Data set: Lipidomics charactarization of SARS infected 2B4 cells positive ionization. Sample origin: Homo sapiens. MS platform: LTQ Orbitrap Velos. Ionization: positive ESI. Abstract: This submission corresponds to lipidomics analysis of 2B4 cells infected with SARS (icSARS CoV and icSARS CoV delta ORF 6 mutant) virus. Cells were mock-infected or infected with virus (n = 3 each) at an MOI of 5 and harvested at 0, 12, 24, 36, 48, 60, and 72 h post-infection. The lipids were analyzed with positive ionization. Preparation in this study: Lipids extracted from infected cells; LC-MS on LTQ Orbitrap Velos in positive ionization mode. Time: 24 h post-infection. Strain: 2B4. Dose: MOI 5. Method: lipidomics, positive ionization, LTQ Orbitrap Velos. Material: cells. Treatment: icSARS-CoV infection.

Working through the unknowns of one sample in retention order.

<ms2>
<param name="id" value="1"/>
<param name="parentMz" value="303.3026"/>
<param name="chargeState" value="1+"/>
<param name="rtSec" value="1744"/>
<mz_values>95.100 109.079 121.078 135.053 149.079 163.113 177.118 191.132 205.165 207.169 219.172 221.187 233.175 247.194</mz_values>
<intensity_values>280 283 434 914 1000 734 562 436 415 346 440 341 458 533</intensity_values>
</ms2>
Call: The ion is C22H39+. This scan alone may not settle the call. Some main peaks are unassigned, so the spectrum may be mixed.

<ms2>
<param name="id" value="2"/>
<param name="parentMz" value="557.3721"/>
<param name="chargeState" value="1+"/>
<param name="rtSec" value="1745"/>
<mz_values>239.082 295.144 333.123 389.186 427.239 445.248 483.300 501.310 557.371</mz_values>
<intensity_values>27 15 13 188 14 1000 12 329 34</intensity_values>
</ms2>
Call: Ranked ion formulas (unconfirmed): C34H54O4P+ 0.41. Losses from the precursor: C4H8 to 501.310.

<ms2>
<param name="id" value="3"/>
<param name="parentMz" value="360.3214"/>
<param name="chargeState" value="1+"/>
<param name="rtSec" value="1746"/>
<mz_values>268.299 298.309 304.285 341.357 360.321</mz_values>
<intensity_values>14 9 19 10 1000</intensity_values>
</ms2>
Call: Ion formula probably C22H43NNaO+. This ion alone may not settle the call.

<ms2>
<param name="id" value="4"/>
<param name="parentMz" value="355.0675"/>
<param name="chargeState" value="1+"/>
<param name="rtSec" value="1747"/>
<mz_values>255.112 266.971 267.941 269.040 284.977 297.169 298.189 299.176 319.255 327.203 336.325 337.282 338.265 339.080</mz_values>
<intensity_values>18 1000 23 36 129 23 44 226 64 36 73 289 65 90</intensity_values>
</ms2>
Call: Likely siloxane background ion. This scan alone may not settle the call.

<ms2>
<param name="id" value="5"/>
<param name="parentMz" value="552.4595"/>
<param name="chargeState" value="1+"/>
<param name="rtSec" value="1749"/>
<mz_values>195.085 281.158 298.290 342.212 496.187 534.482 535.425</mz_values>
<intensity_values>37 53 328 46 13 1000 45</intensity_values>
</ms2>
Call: Ion formula probably C33H62NO5+. This scan alone may not settle the call.

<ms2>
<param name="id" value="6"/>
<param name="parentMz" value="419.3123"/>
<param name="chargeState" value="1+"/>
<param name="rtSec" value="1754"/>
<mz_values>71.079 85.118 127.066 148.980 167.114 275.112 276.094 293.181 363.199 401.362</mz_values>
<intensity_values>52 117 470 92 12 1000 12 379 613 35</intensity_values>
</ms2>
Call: Ion formula probably C26H43O4+. This scan alone may not settle the call. Some main peaks are unassigned, so the spectrum may be mixed.

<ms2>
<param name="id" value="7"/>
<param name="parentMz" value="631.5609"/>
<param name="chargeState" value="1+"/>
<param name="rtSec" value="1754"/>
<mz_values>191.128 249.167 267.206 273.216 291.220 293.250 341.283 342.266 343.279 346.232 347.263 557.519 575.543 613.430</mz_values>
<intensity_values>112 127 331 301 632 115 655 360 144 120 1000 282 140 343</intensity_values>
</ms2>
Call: Ion formula probably C41H75O4+. This scan alone may not settle the call. Some main peaks are unassigned, so the spectrum may be mixed.

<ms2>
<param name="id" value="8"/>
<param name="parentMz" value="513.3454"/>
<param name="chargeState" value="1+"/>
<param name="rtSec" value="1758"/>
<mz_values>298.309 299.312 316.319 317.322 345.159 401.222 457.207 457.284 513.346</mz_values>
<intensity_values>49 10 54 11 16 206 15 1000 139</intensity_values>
<ann>"" "" "" "" "" "C24H34O3P+" "" "C28H42O3P+" "C32H50O3P+ precursor"</ann>
</ms2>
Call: Ion formula probably C32H50O3P+.
Chance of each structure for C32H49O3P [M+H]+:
CC(C)COp1oc2c(C(C)(C)C)cc(C(C)(C)C)cc2c2cc(C(C)(C)C)cc(C(C)(C)C)c2o1: 0.12
CCCCOp1oc2c(C(C)(C)C)cc(C(C)(C)C)cc2c2cc(C(C)(C)C)cc(C(C)(C)C)c2o1 (in silico): 0.08
CC(C)COp1oc2c(CC(C)C)cc(CC(C)C)cc2c2cc(CC(C)C)cc(CC(C)C)c2o1: 0.04
none of these: 0.76

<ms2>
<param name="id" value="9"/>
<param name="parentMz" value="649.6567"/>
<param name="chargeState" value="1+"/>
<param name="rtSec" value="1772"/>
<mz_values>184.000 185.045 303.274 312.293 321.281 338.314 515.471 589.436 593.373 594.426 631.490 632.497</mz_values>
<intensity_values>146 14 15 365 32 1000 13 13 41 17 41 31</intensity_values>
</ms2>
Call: Ion formula probably C42H85N2O2+. This scan alone may not settle the call. Some main peaks are unassigned, so the spectrum may be mixed.

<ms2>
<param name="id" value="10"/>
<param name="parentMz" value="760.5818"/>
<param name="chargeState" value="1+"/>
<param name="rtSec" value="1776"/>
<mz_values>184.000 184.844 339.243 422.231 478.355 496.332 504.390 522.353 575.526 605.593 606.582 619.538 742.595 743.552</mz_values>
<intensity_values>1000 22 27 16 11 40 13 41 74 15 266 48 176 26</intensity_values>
<ann>"C3H7NO6P+" "" "" "" "" "" "" "C26H53NO7P+" "" "" "" "C36H76O5P+" "" ""</ann>
</ms2>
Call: Ion formula probably C42H83NO8P+. This scan alone may not settle the call.

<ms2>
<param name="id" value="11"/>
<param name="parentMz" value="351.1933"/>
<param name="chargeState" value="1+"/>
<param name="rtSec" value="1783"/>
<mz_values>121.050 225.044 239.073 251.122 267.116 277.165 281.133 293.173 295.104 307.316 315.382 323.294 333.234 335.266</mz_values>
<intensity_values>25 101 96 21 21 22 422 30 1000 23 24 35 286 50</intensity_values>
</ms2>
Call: The ion is C23H27O3+. This scan alone may not settle the call. Some main peaks are unassigned, so the spectrum may be mixed.

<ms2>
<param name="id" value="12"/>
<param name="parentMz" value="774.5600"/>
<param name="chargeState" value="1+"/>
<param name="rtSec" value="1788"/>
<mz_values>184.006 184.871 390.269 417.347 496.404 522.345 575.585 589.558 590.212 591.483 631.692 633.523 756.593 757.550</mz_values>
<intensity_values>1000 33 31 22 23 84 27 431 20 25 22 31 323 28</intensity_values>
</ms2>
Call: Ion formula probably C42H81NO9P+. This scan alone may not settle the call.

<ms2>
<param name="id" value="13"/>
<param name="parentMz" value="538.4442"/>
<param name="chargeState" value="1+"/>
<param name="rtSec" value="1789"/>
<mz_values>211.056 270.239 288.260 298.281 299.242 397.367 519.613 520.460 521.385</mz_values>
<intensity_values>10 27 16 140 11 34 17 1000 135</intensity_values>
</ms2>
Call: Ion formula probably C32H60NO5+. This scan alone may not settle the call. Some main peaks are unassigned, so the spectrum may be mixed.

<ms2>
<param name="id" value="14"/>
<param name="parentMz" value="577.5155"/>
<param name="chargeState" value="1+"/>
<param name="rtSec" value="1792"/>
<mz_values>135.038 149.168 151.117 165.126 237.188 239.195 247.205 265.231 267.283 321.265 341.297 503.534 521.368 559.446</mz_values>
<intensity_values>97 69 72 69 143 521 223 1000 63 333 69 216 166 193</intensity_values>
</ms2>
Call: Ion formula probably C37H69O4+. This scan alone may not settle the call.

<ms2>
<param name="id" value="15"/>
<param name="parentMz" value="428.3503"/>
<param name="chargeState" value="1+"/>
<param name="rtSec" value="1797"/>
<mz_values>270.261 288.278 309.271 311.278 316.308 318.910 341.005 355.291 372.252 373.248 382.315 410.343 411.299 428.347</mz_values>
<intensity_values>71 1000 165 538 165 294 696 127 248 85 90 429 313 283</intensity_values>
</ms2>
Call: Ion formula probably C28H46NO2+. This scan alone may not settle the call. Some main peaks are unassigned, so the spectrum may be mixed.

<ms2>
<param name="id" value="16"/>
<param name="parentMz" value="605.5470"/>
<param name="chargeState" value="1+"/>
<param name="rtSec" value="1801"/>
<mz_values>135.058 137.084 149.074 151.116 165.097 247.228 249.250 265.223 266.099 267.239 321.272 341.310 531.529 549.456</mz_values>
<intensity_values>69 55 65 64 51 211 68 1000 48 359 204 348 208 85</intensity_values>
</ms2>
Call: Ion formula probably C39H73O4+.

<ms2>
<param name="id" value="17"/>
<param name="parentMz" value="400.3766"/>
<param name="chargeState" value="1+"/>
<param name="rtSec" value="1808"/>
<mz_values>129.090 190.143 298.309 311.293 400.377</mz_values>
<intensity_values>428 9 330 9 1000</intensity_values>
<ann>"C7H13O2+" "" "C19H40NO+" "" "C24H50NO3+ precursor"</ann>
</ms2>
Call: Ion formula probably C24H50NO3+.

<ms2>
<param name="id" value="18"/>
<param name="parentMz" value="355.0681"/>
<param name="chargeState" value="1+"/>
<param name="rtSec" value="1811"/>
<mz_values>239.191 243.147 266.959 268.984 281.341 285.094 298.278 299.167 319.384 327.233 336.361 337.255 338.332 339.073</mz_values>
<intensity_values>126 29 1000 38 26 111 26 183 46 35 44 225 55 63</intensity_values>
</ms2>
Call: Likely siloxane background ion. This scan alone may not settle the call.

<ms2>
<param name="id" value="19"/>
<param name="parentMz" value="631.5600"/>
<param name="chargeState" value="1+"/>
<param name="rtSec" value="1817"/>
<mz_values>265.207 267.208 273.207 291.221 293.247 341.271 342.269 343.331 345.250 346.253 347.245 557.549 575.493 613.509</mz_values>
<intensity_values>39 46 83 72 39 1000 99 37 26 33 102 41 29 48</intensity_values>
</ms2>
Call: Ion formula probably C41H75O4+. This scan alone may not settle the call.

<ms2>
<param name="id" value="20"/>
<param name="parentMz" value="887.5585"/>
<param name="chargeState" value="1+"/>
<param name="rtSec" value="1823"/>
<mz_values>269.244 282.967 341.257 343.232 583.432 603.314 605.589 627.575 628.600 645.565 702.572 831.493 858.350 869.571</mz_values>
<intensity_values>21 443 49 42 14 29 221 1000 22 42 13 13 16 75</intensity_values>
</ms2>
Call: Ion formula probably C47H84O13P+. This scan alone may not settle the call.

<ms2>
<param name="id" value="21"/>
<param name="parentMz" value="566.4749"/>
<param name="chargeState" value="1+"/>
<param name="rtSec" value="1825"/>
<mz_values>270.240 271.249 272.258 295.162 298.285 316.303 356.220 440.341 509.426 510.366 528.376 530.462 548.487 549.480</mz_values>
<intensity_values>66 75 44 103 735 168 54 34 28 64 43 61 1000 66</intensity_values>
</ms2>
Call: Ion formula probably C34H64NO5+. This scan alone may not settle the call.

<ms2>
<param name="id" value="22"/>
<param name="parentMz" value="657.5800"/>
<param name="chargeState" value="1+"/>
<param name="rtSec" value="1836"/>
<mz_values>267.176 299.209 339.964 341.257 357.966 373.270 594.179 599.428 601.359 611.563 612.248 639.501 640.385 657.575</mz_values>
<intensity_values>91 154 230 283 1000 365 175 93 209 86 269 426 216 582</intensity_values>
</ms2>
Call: Ion formula probably C43H77O4+. This scan alone may not settle the call. Some main peaks are unassigned, so the spectrum may be mixed.

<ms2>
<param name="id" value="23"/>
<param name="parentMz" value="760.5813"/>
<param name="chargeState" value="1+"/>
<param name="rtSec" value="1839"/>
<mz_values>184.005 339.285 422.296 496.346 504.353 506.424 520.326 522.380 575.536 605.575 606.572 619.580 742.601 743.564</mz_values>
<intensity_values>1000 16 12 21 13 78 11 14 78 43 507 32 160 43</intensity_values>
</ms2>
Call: The ion is C42H83NO8P+. This scan alone may not settle the call. Some main peaks are unassigned, so the spectrum may be mixed.

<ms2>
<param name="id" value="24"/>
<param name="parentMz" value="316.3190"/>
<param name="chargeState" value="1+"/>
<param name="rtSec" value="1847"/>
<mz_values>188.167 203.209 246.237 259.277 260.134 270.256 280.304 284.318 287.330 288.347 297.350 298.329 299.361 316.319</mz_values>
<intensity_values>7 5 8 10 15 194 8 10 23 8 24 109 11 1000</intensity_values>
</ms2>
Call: Ion formula probably C19H42NO2+. This scan alone may not settle the call.

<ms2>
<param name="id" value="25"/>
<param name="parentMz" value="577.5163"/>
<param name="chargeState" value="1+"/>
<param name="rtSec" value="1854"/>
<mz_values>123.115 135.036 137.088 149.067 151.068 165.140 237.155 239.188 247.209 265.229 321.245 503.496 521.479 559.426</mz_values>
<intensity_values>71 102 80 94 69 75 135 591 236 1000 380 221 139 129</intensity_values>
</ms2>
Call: Ion formula probably C37H69O4+. This scan alone may not settle the call.

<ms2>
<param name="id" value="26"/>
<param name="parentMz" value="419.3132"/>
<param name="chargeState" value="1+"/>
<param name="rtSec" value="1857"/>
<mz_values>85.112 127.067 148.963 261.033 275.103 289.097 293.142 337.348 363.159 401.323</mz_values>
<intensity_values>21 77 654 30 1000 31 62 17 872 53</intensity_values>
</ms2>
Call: Ion formula probably C26H43O4+. This scan alone may not settle the call. Some main peaks are unassigned, so the spectrum may be mixed.

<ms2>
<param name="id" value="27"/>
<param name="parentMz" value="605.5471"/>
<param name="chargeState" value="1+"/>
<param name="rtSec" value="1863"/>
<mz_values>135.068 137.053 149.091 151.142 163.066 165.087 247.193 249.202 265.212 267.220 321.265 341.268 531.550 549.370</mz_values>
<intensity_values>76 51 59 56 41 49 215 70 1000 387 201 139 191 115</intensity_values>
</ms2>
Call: Ion formula probably C39H73O4+.

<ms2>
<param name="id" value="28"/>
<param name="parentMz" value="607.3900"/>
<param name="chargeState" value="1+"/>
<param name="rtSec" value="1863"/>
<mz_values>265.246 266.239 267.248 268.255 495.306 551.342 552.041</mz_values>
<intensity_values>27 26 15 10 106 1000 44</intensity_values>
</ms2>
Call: Ion formula probably C38H56O4P+. This scan alone may not settle the call.

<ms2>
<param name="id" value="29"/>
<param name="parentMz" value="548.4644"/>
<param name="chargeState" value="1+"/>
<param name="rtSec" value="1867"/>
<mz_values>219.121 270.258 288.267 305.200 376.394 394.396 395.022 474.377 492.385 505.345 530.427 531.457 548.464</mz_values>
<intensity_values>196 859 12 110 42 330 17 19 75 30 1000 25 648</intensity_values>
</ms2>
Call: Ion formula probably C34H62NO4+. This scan alone may not settle the call.
